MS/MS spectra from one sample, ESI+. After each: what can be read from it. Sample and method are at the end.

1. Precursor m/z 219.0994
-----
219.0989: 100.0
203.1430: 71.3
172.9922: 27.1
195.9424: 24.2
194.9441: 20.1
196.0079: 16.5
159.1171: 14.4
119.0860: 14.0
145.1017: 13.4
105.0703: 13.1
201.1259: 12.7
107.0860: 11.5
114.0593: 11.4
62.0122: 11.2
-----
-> Ion formula C11H16NaO3+; adduct and structure open. This ion alone may not settle the call. Eluted at 5.2 min.

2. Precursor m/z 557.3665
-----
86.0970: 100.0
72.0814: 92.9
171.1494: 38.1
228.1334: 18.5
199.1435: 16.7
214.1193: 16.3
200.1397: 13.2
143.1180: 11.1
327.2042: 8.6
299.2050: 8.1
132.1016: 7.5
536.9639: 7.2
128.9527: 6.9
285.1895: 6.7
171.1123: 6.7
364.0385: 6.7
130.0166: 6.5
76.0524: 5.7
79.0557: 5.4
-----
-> By mass alone: 171.1494 C9H19N2O+, 143.1180 C7H15N2O+, 86.0970 C5H12N+, 72.0814 C4H10N+. Eluted at 5.2 min.

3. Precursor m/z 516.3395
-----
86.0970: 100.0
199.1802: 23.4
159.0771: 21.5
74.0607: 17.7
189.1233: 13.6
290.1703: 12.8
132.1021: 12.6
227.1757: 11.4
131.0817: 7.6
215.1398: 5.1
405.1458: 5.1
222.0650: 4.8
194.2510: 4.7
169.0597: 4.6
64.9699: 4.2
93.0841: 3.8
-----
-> Assigned ions: 199.1802 C11H23N2O+, 159.0771 C6H11N2O3+, 86.0970 C5H12N+, 74.0607 C3H8NO+. Ion formula probably C24H46N5O7+. (p = 0.51). Eluted at 5.2 min.

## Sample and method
Species: Synechococcus sp. PCC 7502
MS platform: Q Exactive HF
Material: culture supernatant
Extract: solid phase extraction
Setting: shaking flask culture
Title: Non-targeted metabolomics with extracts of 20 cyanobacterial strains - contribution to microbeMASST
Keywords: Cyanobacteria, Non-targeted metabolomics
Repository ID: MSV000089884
